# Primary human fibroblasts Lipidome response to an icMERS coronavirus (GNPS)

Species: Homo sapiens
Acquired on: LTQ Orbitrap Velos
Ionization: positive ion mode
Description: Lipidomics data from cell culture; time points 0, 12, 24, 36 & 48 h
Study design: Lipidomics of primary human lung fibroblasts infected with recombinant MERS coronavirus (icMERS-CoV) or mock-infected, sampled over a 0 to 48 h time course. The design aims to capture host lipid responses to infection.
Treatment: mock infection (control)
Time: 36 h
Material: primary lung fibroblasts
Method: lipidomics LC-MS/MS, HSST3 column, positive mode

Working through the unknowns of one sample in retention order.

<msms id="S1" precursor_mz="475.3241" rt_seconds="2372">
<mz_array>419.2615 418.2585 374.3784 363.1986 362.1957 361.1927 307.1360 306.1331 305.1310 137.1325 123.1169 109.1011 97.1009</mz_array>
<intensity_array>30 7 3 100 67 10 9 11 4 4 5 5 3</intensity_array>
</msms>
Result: Precursor loses C4H8 to 419.2615. Fragments with one fitting formula: 123.1169 C9H15+, 109.1011 C8H13+. Candidate ion formulas, none certain: C25H47O8+, score 0.18.

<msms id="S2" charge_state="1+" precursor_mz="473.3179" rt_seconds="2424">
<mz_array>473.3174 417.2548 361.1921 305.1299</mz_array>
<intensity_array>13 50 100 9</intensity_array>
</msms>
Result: Likely formula C29H45O3P ([M+H]+, ion C29H46O3P+). Likely class: Benzene and substituted derivatives. (p = 0.70).
Annotated peaks: 305.1299 C17H22O3P+; 361.1921 C21H30O3P+; 417.2548 C25H38O3P+ (loss of C4H8); 473.3174 C29H46O3P+ precursor
Possible structures for C29H45O3P [M+H]+ (probability): 0.30 CC(C)(C)c1ccc(OP(C)(=O)Oc2ccc(C(C)(C)C)cc2C(C)(C)C)c(C(C)(C)C)c1; 0.11 bis(2,4-ditert-butylphenyl) methyl phosphite, COP(Oc1ccc(C(C)(C)C)cc1C(C)(C)C)Oc1ccc(C(C)(C)C)cc1C(C)(C)C; 0.04 Cc1cc(C(C)(C)C)c(OP(O)Oc2ccc(C(C)(C)C)cc2C(C)(C)C)c(C(C)(C)C)c1; 0.03 Cc1cc(C(C)(C)C)cc(C(C)(C)C)c1OP(O)Oc1ccc(C(C)(C)C)cc1C(C)(C)C; 0.52 something else

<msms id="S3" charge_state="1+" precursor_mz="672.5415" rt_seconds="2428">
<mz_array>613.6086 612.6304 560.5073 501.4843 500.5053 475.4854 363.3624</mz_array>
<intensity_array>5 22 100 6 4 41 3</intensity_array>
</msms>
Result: Likely inorganic or metal-containing ion. (p = 0.80)

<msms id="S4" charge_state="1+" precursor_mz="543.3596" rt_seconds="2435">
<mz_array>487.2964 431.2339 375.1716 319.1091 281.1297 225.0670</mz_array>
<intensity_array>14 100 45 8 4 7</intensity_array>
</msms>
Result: Likely formula C33H51O4P ([M+H]+, ion C33H52O4P+). (p = 0.89).
Annotated peaks: 225.0670 C11H14O3P+; 319.1091 C17H20O4P+; 375.1716 C21H28O4P+; 431.2339 C25H36O4P+; 487.2964 C29H44O4P+ (loss of C4H8)

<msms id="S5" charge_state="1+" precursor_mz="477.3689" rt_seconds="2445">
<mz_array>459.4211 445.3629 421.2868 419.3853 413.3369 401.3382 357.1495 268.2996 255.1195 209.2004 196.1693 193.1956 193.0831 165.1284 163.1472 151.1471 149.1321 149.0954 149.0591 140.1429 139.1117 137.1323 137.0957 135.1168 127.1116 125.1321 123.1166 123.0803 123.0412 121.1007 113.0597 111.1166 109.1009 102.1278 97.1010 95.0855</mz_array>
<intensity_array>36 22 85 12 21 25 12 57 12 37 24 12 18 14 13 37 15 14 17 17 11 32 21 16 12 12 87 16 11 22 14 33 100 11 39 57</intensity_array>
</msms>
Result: Fragments with one fitting formula: 165.1284 C11H17O+, 149.1321 C11H17+, 140.1429 C9H18N+, 137.1323 C10H17+, 135.1168 C10H15+, 125.1321 C9H17+, 123.1166 C9H15+, 121.1007 C9H13+, 111.1166 C8H15+, 109.1009 C8H13+, 102.1278 C6H16N+, 97.1010 C7H13+, 95.0855 C7H11+.

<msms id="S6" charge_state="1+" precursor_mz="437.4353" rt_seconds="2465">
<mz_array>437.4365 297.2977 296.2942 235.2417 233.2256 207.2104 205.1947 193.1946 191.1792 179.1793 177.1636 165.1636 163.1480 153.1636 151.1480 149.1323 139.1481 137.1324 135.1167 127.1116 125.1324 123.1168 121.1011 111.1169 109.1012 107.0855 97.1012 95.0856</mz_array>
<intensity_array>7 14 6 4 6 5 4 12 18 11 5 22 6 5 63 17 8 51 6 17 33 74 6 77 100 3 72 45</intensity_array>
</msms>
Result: Likely formula C29H56O2 ([M+H]+, ion C29H57O2+). (p = 0.86).
Annotated peaks: 95.0856 C7H11+; 97.1012 C7H13+; 109.1012 C8H13+; 111.1169 C8H15+; 121.1011 C9H13+; 123.1168 C9H15+; 125.1324 C9H17+; 127.1116 C8H15O+; 135.1167 C10H15+; 137.1324 C10H17+; 139.1481 C10H19+; 149.1323 C11H17+; 151.1480 C11H19+; 153.1636 C11H21+; 163.1480 C12H19+; 165.1636 C12H21+; 177.1636 C13H21+; 179.1793 C13H23+; 191.1792 C14H23+; 193.1946 C14H25+; 205.1947 C15H25+; 207.2104 C15H27+; 233.2256 C17H29+; 437.4365 C29H57O2+ precursor

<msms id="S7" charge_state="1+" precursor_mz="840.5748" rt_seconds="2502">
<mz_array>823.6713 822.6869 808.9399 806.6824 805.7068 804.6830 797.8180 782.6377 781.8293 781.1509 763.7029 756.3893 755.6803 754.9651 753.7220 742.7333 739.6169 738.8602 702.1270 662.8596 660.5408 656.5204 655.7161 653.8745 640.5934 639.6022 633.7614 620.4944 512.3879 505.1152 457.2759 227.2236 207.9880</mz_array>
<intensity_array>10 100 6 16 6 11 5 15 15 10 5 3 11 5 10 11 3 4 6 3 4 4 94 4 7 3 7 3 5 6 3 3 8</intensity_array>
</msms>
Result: Tentative composition C46H83NO10P+. Much of the strong signal is not assigned to this ion.

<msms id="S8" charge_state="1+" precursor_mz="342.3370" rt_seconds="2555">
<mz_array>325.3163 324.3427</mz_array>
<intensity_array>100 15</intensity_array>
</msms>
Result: Tentative composition C21H44NO2+. Much of the strong signal is not assigned to this ion.

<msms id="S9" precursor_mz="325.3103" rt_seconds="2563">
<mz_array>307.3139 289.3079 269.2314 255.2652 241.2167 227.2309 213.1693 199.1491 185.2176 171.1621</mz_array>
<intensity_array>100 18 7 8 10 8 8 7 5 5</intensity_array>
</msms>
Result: Ion formula C21H41O2+; adduct and structure open. A better scan would help confirm this. Much of the strong signal is not assigned to this ion.

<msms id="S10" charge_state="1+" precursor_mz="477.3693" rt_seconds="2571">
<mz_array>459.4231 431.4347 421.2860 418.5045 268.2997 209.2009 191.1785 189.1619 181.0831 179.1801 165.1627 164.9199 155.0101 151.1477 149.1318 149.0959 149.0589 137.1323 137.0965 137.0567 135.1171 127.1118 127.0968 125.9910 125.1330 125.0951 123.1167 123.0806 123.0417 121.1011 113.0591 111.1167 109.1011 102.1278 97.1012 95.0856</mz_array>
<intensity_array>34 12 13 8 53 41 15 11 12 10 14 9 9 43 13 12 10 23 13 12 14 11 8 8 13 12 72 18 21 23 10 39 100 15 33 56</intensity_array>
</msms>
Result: Candidate ion formulas, none certain: C28H49N2O4+, score 0.57. The first would be C28H48N2O4 as [M+H]+. Assuming C28H49N2O4+: fragments: 268.2997 C18H38N+, 209.2009 C13H25N2+, 191.1785 C14H23+, 179.1801 C13H23+, 165.1627 C12H21+, 151.1477 C11H19+, 149.1318 C11H17+, 149.0959 C10H13O+, 149.0589 C9H9O2+, 137.1323 C10H17+, 137.0965 C9H13O+, 137.0567 C3H9N2O4+, 135.1171 C10H15+, 127.1118 C8H15O+, 125.1330 C9H17+, 125.0951 C8H13O+, 123.1167 C9H15+, 123.0806 C8H11O+, 121.1011 C9H13+, 113.0591 C6H9O2+, 111.1167 C8H15+, 109.1011 C8H13+, 102.1278 C6H16N+, 97.1012 C7H13+, 95.0856 C7H11+.

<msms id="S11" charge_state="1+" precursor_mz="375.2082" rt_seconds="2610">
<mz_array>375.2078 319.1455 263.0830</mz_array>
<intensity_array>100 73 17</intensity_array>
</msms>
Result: Precursor loses C4H8 to 319.1455. Candidate ion formulas, none certain: C23H32ClO2+, score 0.17; C24H27N2O2+, score 0.16.

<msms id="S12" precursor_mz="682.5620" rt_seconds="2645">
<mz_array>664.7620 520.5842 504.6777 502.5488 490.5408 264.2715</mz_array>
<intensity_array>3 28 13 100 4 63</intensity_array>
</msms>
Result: Tentative composition C40H76NO7+. (p = 0.51).
Annotated peaks: 520.5842 C36H74N+

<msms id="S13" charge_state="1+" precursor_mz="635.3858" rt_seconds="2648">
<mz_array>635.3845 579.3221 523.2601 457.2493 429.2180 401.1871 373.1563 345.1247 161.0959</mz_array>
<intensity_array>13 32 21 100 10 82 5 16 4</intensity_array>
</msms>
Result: Precursor loses C4H8 to 579.3221. Candidate ion formulas, none certain: C39H56O5P+, score 0.19.

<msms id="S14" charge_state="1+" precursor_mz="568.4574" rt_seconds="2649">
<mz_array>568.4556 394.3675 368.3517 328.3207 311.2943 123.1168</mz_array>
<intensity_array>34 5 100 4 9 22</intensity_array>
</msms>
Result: Likely formula C33H61NO6 ([M+H]+, ion C33H62NO6+). (p = 0.82).
Annotated peaks: 123.1168 C9H15+; 311.2943 C20H39O2+; 328.3207 C20H42NO2+; 368.3517 C23H46NO2+; 394.3675 C25H48NO2+; 568.4556 C33H62NO6+ precursor
Possible structures for C33H61NO6 [M+H]+ (probability): 0.21 CCCCCCCCCCCCCCCCCC(=O)OCCN1C(C)(C)CC(OC(=O)CCC(=O)O)CC1(C)C (in silico); 0.79 something else

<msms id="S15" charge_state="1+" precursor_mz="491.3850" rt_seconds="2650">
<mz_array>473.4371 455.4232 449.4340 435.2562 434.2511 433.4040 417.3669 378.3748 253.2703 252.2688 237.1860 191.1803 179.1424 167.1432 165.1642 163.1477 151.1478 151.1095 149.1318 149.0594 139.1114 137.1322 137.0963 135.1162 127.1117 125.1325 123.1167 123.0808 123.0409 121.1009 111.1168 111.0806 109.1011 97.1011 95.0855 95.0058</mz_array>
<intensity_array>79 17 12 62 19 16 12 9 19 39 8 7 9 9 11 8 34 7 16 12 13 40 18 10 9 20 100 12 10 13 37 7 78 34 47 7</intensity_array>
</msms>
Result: Fragments with one fitting formula: 165.1642 C12H21+, 163.1477 C12H19+, 151.1478 C11H19+, 137.1322 C10H17+, 135.1162 C10H15+, 125.1325 C9H17+, 123.1167 C9H15+, 121.1009 C9H13+, 111.1168 C8H15+, 109.1011 C8H13+, 97.1011 C7H13+, 95.0855 C7H11+.

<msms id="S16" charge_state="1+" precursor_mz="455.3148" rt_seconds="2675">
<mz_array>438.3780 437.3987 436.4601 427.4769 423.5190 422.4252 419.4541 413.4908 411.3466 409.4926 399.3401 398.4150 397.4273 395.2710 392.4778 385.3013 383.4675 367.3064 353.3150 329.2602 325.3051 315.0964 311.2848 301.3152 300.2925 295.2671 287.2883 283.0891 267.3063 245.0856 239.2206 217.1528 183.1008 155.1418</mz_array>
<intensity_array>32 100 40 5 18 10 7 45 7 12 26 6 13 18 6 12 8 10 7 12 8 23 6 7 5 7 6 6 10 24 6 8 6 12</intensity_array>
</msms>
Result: Tentative composition C27H44NaO4+. Another ion of the same compound would help confirm this.
